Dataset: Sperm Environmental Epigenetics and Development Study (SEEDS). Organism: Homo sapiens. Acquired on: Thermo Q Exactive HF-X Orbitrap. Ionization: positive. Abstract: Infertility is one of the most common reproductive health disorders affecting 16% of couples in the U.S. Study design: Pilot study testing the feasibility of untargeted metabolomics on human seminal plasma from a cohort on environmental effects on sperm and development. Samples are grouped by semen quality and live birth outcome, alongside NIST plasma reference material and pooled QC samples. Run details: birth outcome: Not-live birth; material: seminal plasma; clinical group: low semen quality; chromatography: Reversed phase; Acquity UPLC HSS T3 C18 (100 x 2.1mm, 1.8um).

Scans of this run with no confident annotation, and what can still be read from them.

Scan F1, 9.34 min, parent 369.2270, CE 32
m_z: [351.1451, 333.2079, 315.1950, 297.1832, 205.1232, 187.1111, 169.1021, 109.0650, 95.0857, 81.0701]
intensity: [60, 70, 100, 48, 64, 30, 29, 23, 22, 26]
label: [null, null, "C20H27O3+ loss of 3 H2O", null, "C13H17O2+", "C13H15O+", "C13H13+", "C7H9O+", "C7H11+", "C6H9+"]
-> C20H33O6+; most likely C20H32O6 as [M+H]+. No structure assigned. (p = 0.80)

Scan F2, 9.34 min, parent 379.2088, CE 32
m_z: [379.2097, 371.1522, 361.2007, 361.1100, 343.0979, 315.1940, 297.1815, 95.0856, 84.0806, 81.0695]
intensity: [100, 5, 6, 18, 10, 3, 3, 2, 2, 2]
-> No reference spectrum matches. Formula: undetermined. Losses from the precursor: CH2O2 + H2O to 315.1940. Low-mass fragments fit 95.0856 C7H11+, 84.0806 C5H10N+, 81.0695 C6H9+.

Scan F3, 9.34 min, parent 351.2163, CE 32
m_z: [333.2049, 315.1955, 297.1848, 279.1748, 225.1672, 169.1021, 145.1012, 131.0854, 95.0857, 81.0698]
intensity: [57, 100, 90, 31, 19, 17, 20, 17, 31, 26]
label: [null, "C20H27O3+ loss of 2 H2O", "C20H25O2+ loss of 3 H2O", "C20H23O+ loss of H8O4", null, "C13H13+", "C11H13+", "C10H11+", "C7H11+", "C6H9+"]
-> C20H31O5+; most likely C20H30O5 as [M+H]+. No structure assigned. (p = 0.74)

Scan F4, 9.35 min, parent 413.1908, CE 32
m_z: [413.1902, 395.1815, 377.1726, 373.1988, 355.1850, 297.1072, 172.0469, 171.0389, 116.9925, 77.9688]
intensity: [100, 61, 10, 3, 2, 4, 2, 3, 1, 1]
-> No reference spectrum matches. Formula: undetermined. Losses from the precursor: H2O to 395.1815.

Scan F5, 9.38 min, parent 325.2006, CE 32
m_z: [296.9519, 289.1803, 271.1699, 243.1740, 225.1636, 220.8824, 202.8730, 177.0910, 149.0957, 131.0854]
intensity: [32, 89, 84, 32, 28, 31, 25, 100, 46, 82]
label: [null, "C18H25O3+ loss of 2 H2O", "C18H23O2+ loss of 3 H2O", "C17H23O+ loss of CH6O4", "C17H21+", null, null, "C11H13O2+", "C10H13O+", "C10H11+"]
-> C18H29O5+; most likely C18H28O5 as [M+H]+. No structure assigned. (p = 0.86)

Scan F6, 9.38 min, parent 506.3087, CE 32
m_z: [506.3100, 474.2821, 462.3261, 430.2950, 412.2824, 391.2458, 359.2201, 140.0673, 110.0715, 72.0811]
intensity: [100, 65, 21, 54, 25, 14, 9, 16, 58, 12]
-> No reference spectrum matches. Formula: undetermined. Losses from the precursor: CH4O to 474.2821. Low-mass fragments fit 110.0715 C5H8N3+, 72.0811 C4H10N+.

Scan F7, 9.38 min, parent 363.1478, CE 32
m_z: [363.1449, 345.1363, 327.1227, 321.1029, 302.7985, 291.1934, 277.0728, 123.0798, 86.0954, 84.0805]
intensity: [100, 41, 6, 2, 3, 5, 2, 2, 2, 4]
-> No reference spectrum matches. Formula: undetermined. Losses from the precursor: H2O to 345.1363. Low-mass fragments fit 84.0805 C5H10N+.

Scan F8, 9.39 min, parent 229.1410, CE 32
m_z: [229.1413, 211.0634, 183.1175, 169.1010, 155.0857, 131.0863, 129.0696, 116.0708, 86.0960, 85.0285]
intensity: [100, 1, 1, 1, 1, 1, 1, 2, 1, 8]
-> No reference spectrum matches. Formula: undetermined. Low-mass fragments fit 86.0960 C5H12N+.

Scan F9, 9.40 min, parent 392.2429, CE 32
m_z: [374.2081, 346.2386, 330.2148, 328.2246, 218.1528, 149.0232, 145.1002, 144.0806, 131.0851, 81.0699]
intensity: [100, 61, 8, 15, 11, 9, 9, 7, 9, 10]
label: ["C22H30O5+•", "C21H32NO3+ loss of CH2O2", null, null, null, "C8H5O3+", null, "C10H10N+", "C10H11+", "C6H9+"]
-> Best ion formula, uncertain: C22H34NO5+. This scan alone may not settle the call. (p = 0.82) The spectrum may be mixed.

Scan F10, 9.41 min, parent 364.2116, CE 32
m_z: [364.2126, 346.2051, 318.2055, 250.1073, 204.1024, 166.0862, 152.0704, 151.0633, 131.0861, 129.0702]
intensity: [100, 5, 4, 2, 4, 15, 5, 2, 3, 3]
label: ["precursor", null, "C19H28NO3+ loss of CH2O2", "C13H16NO4+", "C12H14NO2+", "C9H12NO2+", "C8H10NO2+", "C8H9NO2+•", "C10H11+", "C10H9+"]
-> C20H30NO5+; most likely C20H29NO5 as [M+H]+. No structure assigned. (p = 0.81)

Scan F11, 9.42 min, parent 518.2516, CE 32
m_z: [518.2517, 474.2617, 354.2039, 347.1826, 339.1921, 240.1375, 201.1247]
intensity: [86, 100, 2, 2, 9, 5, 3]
label: ["precursor", "C28H37NNaO4+ loss of CO2", null, null, "C20H28NaO3+", null, null]
-> Best ion formula, uncertain: C29H37NNaO6+. Another ion of the same compound would help confirm this. (p = 0.79)

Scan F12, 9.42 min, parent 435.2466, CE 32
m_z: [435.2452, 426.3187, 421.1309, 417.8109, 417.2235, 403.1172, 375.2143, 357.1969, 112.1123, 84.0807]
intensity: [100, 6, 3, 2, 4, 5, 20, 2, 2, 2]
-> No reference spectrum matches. Ranked ion formulas (unconfirmed): C27H35N2OS+ (score 0.30, explains 39%). Low-mass fragments fit 112.1123 C7H14N+, 84.0807 C5H10N+.

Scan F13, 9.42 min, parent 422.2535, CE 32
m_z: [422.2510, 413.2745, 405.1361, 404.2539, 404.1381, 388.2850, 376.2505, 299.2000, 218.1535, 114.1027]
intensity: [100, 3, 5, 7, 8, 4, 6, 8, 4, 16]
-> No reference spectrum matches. Formula: undetermined. Low-mass fragments fit 114.1027 C5H12N3+. The spectrum may be mixed.

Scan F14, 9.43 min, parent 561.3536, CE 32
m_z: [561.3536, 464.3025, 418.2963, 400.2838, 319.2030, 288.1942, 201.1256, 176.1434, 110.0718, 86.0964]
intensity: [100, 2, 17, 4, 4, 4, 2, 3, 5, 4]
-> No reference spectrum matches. Formula: undetermined. Low-mass fragments fit 86.0964 C5H12N+.

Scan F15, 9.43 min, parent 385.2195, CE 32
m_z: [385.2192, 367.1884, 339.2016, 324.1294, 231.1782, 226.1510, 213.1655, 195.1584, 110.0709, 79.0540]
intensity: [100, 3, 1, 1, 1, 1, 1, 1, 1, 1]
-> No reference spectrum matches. Formula: undetermined. Low-mass fragments fit 110.0709 C5H8N3+, 79.0540 C6H7+.

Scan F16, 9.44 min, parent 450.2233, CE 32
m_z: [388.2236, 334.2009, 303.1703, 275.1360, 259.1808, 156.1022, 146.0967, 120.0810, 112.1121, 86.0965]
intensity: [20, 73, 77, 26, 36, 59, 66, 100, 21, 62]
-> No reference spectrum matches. Ranked ion formulas (unconfirmed): C22H32N3O7+ (score 0.77, explains 95%). The first would be C22H31N3O7 as [M+H]+. If C22H32N3O7+: peaks explained: 388.2236 C21H30N3O4+, 334.2009 C19H28NO4+, 303.1703 C17H23N2O3+, 259.1808 C16H23N2O+, 156.1022 C8H14NO2+, 146.0967 C10H12N+, 120.0810 C8H10N+, 112.1121 C7H14N+, 86.0965 C5H12N+. The spectrum may be mixed.

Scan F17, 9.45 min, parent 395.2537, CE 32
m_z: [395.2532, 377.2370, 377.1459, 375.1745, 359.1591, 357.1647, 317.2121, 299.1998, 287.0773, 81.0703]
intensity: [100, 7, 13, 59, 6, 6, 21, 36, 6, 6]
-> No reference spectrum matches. Formula: undetermined. Low-mass fragments fit 81.0703 C6H9+. The spectrum may be mixed.

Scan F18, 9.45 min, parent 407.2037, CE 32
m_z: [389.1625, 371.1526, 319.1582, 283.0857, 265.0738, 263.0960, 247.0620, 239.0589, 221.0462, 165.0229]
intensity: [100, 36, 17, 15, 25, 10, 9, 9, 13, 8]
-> Best ion formula, uncertain: C20H32NaO7+. Another ion of the same compound would help confirm this. The spectrum may be mixed.

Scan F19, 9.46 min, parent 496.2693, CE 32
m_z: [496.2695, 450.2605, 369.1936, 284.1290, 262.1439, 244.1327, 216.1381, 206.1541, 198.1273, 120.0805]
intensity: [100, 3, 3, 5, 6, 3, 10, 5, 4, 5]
label: ["precursor", null, "C22H27NO4+•", "C17H18NO3+", "C15H20NO3+", "C15H18NO2+", "C14H18NO+", "C13H20NO+", "C14H16N+", "C8H10N+"]
-> Best ion formula, uncertain: C29H38NO6+. (p = 0.81)

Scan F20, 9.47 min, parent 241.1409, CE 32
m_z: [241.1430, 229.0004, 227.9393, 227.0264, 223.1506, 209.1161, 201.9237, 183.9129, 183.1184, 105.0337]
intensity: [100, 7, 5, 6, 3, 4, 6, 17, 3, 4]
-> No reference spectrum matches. Formula: undetermined. Losses from the precursor: CH4O to 209.1161.

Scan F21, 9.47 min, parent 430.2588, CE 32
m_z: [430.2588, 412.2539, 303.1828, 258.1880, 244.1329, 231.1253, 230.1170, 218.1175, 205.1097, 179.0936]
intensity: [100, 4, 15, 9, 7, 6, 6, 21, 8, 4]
label: ["precursor", null, "C18H25NO3+•", null, "C15H18NO2+", "C14H17NO2+•", "C14H16NO2+", "C13H16NO2+", "C12H15NO2+•", "C10H13NO2+•"]
-> Best ion formula, uncertain: C25H36NO5+. (p = 0.76)

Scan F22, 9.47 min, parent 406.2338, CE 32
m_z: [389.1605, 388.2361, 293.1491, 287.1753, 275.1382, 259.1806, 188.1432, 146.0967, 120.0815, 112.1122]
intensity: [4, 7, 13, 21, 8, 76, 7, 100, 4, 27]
label: [null, null, "C15H21N2O4+", "C17H23N2O2+", null, "C16H23N2O+", "C13H18N+", "C10H12N+", "C8H10N+", "C7H14N+"]
-> Best ion formula, uncertain: C21H32N3O5+. (p = 0.71)

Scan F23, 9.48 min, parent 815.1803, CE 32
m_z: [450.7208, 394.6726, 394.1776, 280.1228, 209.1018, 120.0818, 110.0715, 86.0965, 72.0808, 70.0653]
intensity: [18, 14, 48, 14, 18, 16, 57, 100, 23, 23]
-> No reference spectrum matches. Formula: undetermined. Low-mass fragments fit 110.0715 C5H8N3+, 86.0965 C5H12N+, 72.0808 C4H10N+, 70.0653 C4H8N+. The spectrum may be mixed.

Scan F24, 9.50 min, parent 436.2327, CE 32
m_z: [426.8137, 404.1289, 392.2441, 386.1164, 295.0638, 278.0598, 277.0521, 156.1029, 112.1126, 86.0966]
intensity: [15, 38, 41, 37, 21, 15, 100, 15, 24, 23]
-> Composition C23H34NO7+; not identified further. This scan alone may not settle the call. The spectrum may be mixed.

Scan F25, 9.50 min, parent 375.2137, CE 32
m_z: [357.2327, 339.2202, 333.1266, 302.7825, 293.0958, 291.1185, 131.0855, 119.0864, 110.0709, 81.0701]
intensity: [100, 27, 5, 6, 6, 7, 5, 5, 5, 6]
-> Best ion formula, uncertain: C20H32NaO5+. This scan alone may not settle the call.

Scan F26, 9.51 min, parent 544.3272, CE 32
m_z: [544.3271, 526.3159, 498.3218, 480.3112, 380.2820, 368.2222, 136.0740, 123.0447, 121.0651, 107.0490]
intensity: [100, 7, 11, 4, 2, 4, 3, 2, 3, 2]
label: ["precursor", "C31H44NO6+ loss of H2O", "C30H44NO5+ loss of CH2O2", "C30H42NO4+ loss of CH2O2 + H2O", null, "C23H30NO3+", null, "C7H7O2+", "C8H9O+", "C7H7O+"]
-> Best ion formula, uncertain: C31H46NO7+. (p = 0.59) The spectrum may be mixed.

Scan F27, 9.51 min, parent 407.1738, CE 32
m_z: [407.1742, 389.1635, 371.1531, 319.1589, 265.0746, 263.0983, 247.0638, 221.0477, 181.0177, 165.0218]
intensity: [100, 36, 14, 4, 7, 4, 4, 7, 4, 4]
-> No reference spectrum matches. Ranked ion formulas (unconfirmed): C19H24FN4O5+ (score 0.19, explains 85%). Losses from the precursor: H2O to 389.1635, 2 H2O to 371.1531.

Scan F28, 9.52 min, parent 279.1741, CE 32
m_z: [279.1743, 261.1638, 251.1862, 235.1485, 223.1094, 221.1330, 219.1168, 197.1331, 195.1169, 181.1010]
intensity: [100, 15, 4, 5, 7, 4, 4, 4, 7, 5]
label: ["precursor", "C20H21+ loss of H2O", null, "C18H19+ loss of C2H4O", null, "C17H17+ loss of C3H6O", "C17H15+ loss of C3H8O", "C15H17+ loss of C5H6O", "C15H15+ loss of C5H8O", "C14H13+ loss of C6H10O"]
-> Tentatively the lipid FA 20:8 (C20H24O2, [M+H-H2O]+). (p = 0.54)

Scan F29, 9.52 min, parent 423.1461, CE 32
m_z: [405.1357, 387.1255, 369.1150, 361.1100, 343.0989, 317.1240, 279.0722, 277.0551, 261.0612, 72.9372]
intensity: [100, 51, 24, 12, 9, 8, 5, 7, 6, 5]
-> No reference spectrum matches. Ranked ion formulas (unconfirmed): C19H21F2N4O5+ (score 0.09, explains 91%). Losses from the precursor: H2O to 405.1357, 2 H2O to 387.1255, 3 H2O to 369.1150.

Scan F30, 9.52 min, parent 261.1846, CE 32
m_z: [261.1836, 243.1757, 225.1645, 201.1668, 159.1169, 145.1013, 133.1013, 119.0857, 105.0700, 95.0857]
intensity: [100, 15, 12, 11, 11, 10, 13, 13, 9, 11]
label: ["precursor", null, "C17H21+ loss of 2 H2O", null, "C12H15+", "C11H13+", "C10H13+", "C9H11+", "C8H9+", "C7H11+"]
-> Composition C17H25O2+; not identified further. (p = 0.99)

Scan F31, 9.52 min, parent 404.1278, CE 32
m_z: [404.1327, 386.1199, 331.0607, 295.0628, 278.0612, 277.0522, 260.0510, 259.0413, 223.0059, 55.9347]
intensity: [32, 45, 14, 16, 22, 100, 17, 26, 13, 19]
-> Likely iron adduct ion: FeC17H31NO4Cl+. (p = 0.86)

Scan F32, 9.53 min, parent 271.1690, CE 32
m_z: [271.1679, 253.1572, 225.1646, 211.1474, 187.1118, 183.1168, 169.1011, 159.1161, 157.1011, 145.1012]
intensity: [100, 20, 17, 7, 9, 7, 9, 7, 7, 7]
label: ["precursor", null, "C17H21+ loss of CH2O2", "C16H19+ loss of C2H4O2", "C13H15O+ loss of C5H8O", "C14H15+ loss of C4H8O2", "C13H13+", "C12H15+", "C12H13+", "C11H13+"]
-> Composition C18H23O2+; not identified further. (p = 0.99)

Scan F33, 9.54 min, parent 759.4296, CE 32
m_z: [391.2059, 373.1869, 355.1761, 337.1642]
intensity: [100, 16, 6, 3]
label: ["C29H27O+", "C18H29O8+", "C18H27O7+", null]
-> Best ion formula, uncertain: C40H64NaO12+. Another ion of the same compound would help confirm this. (p = 0.76)

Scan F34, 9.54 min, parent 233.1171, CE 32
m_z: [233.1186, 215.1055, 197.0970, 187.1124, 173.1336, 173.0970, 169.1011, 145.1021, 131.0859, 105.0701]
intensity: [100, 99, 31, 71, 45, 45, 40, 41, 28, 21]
label: ["precursor", null, "C14H13O+ loss of 2 H2O", "C13H15O+ loss of CH2O2", null, "C12H13O+ loss of C2H4O2", "C13H13+ loss of CH2O2 + H2O", "C11H13+ loss of C3H4O3", "C10H11+", "C8H9+"]
-> Composition C14H17O3+; not identified further. (p = 1.00)
